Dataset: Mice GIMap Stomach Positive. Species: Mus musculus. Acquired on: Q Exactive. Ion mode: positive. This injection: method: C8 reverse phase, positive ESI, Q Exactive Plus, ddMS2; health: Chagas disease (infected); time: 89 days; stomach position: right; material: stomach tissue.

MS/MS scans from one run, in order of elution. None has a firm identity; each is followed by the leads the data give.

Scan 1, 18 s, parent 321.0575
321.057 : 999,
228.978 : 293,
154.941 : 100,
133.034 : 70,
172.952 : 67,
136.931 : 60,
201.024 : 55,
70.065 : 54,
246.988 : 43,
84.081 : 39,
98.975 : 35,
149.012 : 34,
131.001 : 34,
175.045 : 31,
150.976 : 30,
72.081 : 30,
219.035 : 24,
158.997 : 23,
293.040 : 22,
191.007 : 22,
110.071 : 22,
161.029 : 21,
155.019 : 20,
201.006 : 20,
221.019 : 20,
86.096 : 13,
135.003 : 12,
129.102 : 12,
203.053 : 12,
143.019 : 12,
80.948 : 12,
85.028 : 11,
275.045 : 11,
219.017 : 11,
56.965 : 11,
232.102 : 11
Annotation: Fragments with one fitting formula: 110.071 C5H8N3+, 84.081 C5H10N+, 72.081 C4H10N+, 70.065 C4H8N+.

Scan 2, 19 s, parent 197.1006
179.090 : 999 C6H12N4NaO+ (H2O lost),
138.052 : 520 C5H9NNaO2+ (CH5N3 lost),
137.068 : 425 C5H10N2NaO+ (CH4N2O lost),
180.074 : 337 C6H11N3NaO2+ (NH3 lost),
84.044 : 335 C4H6NO+,
70.065 : 286 C4H8N+,
86.096 : 261 C5H12N+,
72.081 : 209 C4H10N+,
84.080 : 208 C5H10N+,
120.081 : 166,
162.064 : 141,
152.069 : 126,
197.104 : 122,
56.050 : 100 C3H6N+,
110.071 : 87 C5H8N3+ (CH6NNaO2 lost),
134.096 : 80,
80.948 : 77,
129.066 : 64 C5H9N2O2+ (CH5N2Na lost),
86.060 : 52 C4H8NO+,
179.116 : 42,
69.070 : 37,
95.085 : 36,
56.965 : 33,
129.102 : 33,
67.054 : 32,
81.069 : 31,
110.060 : 31,
60.045 : 30,
168.980 : 28,
156.975 : 28,
61.011 : 28,
55.054 : 26,
135.091 : 26,
98.060 : 26,
104.053 : 25,
149.012 : 25
Annotation: [M+Na]+ of C6H14N4O2, probably Arginine, NC(N)=NCCCC(N)C(=O)O.
Candidates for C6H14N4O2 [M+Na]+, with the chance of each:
- Arginine, NC(N)=NCCCC(N)C(=O)O 0.77
- other 0.23

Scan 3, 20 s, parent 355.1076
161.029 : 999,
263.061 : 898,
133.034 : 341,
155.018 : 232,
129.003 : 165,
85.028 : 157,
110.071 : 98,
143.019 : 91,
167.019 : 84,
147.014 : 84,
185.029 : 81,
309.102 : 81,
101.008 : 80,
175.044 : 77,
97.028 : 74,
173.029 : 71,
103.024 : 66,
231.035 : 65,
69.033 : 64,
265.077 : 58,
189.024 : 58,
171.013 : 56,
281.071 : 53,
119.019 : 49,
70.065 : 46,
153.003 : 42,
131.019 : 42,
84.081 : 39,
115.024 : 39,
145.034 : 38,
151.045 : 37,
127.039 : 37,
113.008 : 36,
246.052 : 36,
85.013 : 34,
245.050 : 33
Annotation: Fragments with one fitting formula: 110.071 C5H8N3+, 97.028 C5H5O2+, 85.028 C4H5O2+, 69.033 C4H5O+.

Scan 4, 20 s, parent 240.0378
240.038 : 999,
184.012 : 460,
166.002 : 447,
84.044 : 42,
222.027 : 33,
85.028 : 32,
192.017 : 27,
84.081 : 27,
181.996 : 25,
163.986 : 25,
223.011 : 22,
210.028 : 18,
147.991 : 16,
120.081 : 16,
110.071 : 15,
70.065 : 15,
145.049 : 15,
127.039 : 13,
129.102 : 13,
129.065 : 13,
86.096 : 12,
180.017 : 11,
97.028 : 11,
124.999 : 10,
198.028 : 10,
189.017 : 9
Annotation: Fragments with one fitting formula: 85.028 C4H5O2+, 84.044 C4H6NO+.

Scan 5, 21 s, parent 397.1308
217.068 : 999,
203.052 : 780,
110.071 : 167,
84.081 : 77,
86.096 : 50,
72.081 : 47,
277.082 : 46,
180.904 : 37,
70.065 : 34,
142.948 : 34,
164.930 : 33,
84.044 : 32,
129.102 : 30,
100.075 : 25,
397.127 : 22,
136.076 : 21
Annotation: Neutral losses: C6H12O6 to 217.068. Fragments with one fitting formula: 110.071 C5H8N3+, 84.081 C5H10N+.

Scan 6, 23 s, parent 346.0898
136.062 : 999 C5H6N5+,
81.033 : 257 C5H5O+,
72.081 : 163 C4H10N+,
70.065 : 95 C4H8N+,
86.096 : 87 C5H12N+,
84.081 : 63 C5H10N+,
314.084 : 60,
134.032 : 48,
120.080 : 46 C8H10N+,
84.044 : 40,
129.102 : 31,
85.028 : 26,
112.999 : 26,
116.070 : 26,
180.904 : 24,
175.119 : 23,
214.999 : 23,
164.930 : 22
Annotation: [M+H]+ of C11H16N5O6P; a weak lead is COP(=O)(O)OCC1OC(n2cnc3c(N)ncnc32)CC1O or something close to it. Likely class: Purine nucleotides.
Candidates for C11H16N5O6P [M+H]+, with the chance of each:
- COP(=O)(O)OCC1OC(n2cnc3c(N)ncnc32)CC1O 0.13
- COC1CC(n2cnc3c(N)ncnc32)OC1COP(=O)(O)O 0.13
- other 0.74

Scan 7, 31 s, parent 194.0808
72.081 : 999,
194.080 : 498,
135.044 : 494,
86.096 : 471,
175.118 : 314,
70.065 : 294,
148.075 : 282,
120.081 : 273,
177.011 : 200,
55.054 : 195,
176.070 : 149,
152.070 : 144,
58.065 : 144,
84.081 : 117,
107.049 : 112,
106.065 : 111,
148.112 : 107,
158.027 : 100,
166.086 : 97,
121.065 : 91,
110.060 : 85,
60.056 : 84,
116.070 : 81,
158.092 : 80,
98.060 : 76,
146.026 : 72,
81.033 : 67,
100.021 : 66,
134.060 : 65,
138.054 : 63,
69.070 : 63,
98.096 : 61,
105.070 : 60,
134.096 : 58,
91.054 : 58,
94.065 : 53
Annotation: Composition C10H12NO3+; not identified further.

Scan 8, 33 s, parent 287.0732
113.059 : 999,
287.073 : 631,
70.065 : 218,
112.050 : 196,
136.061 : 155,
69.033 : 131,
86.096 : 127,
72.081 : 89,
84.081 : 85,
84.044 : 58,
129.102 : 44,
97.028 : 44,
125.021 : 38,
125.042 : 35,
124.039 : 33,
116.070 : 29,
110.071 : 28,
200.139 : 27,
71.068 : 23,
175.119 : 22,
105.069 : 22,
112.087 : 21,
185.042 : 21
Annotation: Fragments with one fitting formula: 113.059 C6H9O2+, 112.050 C4H6N3O+, 86.096 C5H12N+, 84.081 C5H10N+, 84.044 C4H6NO+, 72.081 C4H10N+, 70.065 C4H8N+, 69.033 C4H5O+. Formula candidates: C8H11N6O6+ (score 0.10, explains 82%).

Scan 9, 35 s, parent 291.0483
159.027 : 999,
175.001 : 240,
120.081 : 185 C8H10N+,
166.086 : 86 C9H12NO2+,
291.046 : 47 C10H12KN4O4+ precursor,
129.054 : 39,
86.096 : 31,
84.081 : 30,
70.065 : 28
Annotation: Tentatively Deoxyinosine, O=c1[nH]cnc2c1ncn2C1CC(O)C(CO)O1 (C10H12N4O4, [M+K]+). Another ion of the same compound would help confirm this.

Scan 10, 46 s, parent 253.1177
136.075 : 999 C8H10NO+,
120.081 : 578 C8H10N+,
60.045 : 348 C2H6NO+,
166.086 : 320 C9H12NO2+ (C3H5NO2 lost),
91.054 : 230 C7H7+,
70.065 : 212 C4H8N+,
253.118 : 211 C12H17N2O4+ precursor,
119.049 : 153 C8H7O+,
81.070 : 134 C6H9+,
95.085 : 130 C7H11+,
137.046 : 126,
84.081 : 124 C5H10N+,
207.112 : 100 C11H15N2O2+ (CH2O2 lost),
67.054 : 100 C5H7+,
86.096 : 93 C5H12N+,
55.054 : 91 C4H7+,
69.070 : 88 C5H9+,
72.081 : 74 C4H10N+,
196.932 : 70,
109.101 : 58 C8H13+,
147.043 : 57 C9H7O2+,
161.029 : 55,
234.948 : 52,
57.070 : 52 C4H9+,
107.049 : 50 C7H7O+,
56.050 : 49 C3H6N+,
97.101 : 48 C7H13+,
104.053 : 48,
235.107 : 47 C12H15N2O3+ (H2O lost),
129.102 : 47 C6H13N2O+,
84.044 : 46 C4H6NO+,
93.070 : 45 C7H9+,
110.071 : 43,
182.081 : 41 C9H12NO3+ (C3H5NO lost),
235.205 : 40,
83.085 : 40 C6H11+
Annotation: [M+H]+ of C12H16N2O4; a weak lead is Ser-phe, NC(CO)C(=O)NC(Cc1ccccc1)C(=O)O or something close to it. Likely class: Carboxylic acids and derivatives.
Candidates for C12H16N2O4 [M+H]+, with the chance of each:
- Ser-phe, NC(CO)C(=O)NC(Cc1ccccc1)C(=O)O 0.61
- other 0.39

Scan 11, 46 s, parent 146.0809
86.096 : 999,
118.065 : 337,
100.047 : 273,
146.081 : 254 C6H12NO3+ precursor,
128.070 : 218 C6H10NO2+ (H2O lost),
81.033 : 199 C5H5O+ (CH7NO2 lost),
72.081 : 192 C4H10N+ (C2H2O3 lost),
83.049 : 172 C5H7O+ (CH5NO2 lost),
110.060 : 151 C6H8NO+ (2 H2O lost),
82.065 : 147 C5H8N+ (CH2O2 + H2O lost),
111.044 : 141 C6H7O2+ (H2O + NH3 lost),
100.076 : 123 C5H10NO+ (CH2O2 lost),
100.112 : 93,
86.060 : 82 C4H8NO+ (C2H4O2 lost),
99.044 : 81 C5H7O2+ (CH5NO lost),
129.054 : 76 C6H9O3+ (NH3 lost),
128.041 : 73,
80.049 : 72 C5H6N+ (CH6O3 lost),
72.044 : 72 C3H6NO+ (C3H6O2 lost),
56.050 : 65 C3H6N+ (C3H6O3 lost),
72.052 : 60,
84.044 : 59 C4H6NO+ (C2H6O2 lost),
71.049 : 58 C4H7O+ (C2H5NO2 lost),
91.054 : 54,
100.022 : 40,
55.054 : 39,
128.050 : 38,
98.060 : 37,
85.028 : 36,
67.054 : 32,
74.060 : 32,
69.070 : 31,
57.034 : 31,
102.054 : 30,
68.049 : 28,
82.037 : 24
Annotation: Ion formula probably C6H12NO3+.

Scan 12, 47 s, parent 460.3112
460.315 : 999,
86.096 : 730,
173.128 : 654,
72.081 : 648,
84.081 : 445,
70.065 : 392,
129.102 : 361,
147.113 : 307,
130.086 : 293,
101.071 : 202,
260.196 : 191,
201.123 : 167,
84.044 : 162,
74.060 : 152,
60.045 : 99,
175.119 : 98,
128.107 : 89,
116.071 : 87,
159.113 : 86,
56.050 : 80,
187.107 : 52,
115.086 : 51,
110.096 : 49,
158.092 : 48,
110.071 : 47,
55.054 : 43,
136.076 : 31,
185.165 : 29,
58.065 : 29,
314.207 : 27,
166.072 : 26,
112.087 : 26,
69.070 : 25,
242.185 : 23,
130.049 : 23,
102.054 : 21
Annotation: Fragments with one fitting formula: 173.128 C8H17N2O2+, 159.113 C7H15N2O2+, 158.092 C6H12N3O2+, 147.113 C6H15N2O2+, 130.086 C6H12NO2+, 129.102 C6H13N2O+, 128.107 C7H14NO+, 116.071 C5H10NO2+, 115.086 C5H11N2O+, 110.096 C7H12N+, 110.071 C5H8N3+, 101.071 C4H9N2O+, 86.096 C5H12N+, 84.081 C5H10N+, 84.044 C4H6NO+, 74.060 C3H8NO+, 72.081 C4H10N+, 70.065 C4H8N+, 60.045 C2H6NO+, 56.050 C3H6N+, 55.054 C4H7+. Formula candidates: C21H42N5O6+ (score 0.26, explains 97%).

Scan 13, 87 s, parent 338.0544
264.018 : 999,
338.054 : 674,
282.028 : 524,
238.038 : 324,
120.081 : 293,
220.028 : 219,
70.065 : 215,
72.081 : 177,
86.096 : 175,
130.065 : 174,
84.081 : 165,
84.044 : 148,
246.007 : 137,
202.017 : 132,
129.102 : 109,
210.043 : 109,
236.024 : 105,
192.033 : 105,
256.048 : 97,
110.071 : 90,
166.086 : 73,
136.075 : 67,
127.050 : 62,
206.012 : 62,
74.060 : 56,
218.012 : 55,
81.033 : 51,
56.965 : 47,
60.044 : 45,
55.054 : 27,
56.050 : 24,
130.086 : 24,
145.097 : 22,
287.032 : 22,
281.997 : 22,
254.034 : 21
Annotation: Fragments with one fitting formula: 136.075 C8H10NO+, 130.065 C9H8N+, 129.102 C6H13N2O+, 127.050 C5H7N2O2+, 120.081 C8H10N+, 110.071 C5H8N3+, 86.096 C5H12N+, 84.081 C5H10N+, 84.044 C4H6NO+, 81.033 C5H5O+, 74.060 C3H8NO+, 72.081 C4H10N+, 70.065 C4H8N+.

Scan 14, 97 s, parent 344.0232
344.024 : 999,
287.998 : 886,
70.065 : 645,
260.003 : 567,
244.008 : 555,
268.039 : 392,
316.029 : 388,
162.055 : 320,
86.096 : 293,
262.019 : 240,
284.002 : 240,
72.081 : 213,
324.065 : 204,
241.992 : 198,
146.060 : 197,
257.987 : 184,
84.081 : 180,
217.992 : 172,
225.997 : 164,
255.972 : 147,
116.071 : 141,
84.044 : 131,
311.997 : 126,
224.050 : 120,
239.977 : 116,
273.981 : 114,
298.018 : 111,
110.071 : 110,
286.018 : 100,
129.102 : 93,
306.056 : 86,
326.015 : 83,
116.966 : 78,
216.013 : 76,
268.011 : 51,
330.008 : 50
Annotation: Neutral losses: CO to 316.029, CH4O to 311.997, CH2O2 to 298.018, C2H4O2 to 284.002. Formula candidates: C12H10NO11+ (score 0.75, explains 81%); C12H15BrN3O4+ (score 0.17, explains 90%). Assuming C12H10NO11+: assigned ions: 330.008 C11H8NO11+, 326.015 C12H8NO10+, 316.029 C11H10NO10+, 311.997 C11H6NO10+, 298.018 C11H8NO9+, 287.998 C9H6NO10+, 284.002 C10H6NO9+, 262.019 C8H8NO9+, 260.003 C8H6NO9+, 244.008 C8H6NO8+, 217.992 C6H4NO8+, 216.013 C7H6NO7+, 84.044 C4H6NO+.

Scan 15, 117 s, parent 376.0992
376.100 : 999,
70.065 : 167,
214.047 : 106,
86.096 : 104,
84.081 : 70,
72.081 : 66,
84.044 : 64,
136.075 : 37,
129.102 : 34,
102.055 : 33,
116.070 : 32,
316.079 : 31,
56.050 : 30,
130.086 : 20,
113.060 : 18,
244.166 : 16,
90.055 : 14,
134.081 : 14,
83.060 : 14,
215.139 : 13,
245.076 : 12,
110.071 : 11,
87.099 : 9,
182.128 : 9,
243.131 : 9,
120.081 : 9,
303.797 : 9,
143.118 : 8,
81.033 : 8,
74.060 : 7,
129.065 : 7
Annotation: Neutral losses: C2H4O2 to 316.079, C6H10O5 to 214.047. Fragments with one fitting formula: 136.075 C8H10NO+, 134.081 C5H12NO3+, 130.086 C6H12NO2+, 129.102 C6H13N2O+, 120.081 C8H10N+, 116.070 C5H10NO2+, 113.060 C6H9O2+, 110.071 C5H8N3+, 102.055 C4H8NO2+, 90.055 C3H8NO2+, 86.096 C5H12N+, 84.081 C5H10N+, 84.044 C4H6NO+, 83.060 C4H7N2+, 72.081 C4H10N+, 70.065 C4H8N+, 56.050 C3H6N+.

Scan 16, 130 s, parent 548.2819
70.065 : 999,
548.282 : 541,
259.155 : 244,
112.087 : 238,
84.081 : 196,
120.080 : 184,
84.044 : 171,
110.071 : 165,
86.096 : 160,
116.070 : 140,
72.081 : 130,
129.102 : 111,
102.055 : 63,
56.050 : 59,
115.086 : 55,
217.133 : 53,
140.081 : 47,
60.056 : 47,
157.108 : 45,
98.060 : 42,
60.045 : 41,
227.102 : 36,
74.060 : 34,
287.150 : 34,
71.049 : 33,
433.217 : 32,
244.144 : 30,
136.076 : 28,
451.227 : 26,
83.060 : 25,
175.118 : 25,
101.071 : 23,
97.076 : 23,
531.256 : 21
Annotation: Formula candidates: C22H39FN7O8+ (score 0.69, explains 100%). If right, neutral C22H38FN7O8, [M+H]+. Assuming C22H39FN7O8+: fragments: 259.155 C14H19N4O+, 157.108 C6H13N4O+, 140.081 C6H10N3O+, 129.102 C6H13N2O+, 120.080 C8H10N+, 116.070 C5H10NO2+, 115.086 C5H11N2O+, 112.087 C5H10N3+, 110.071 C5H8N3+, 102.055 C4H8NO2+, 98.060 C5H8NO+, 86.096 C5H12N+, 84.081 C5H10N+, 84.044 C4H6NO+, 72.081 C4H10N+, 70.065 C4H8N+, 60.045 C2H6NO+, 56.050 C3H6N+.
